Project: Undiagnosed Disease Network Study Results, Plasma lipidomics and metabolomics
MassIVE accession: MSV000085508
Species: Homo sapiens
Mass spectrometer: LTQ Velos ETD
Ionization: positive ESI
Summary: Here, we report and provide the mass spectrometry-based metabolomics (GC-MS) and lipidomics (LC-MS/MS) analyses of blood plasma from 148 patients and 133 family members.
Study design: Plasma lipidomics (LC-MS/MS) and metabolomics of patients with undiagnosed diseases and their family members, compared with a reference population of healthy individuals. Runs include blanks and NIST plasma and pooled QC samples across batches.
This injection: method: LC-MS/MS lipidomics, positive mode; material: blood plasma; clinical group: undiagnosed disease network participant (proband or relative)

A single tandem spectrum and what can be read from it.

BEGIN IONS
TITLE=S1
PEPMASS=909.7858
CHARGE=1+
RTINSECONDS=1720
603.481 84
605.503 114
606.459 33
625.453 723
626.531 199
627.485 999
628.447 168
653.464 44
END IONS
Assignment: Ion formula C57H106NaO6+; adduct and structure open. This scan alone may not settle the call. Much of the strong signal is not assigned to this ion.
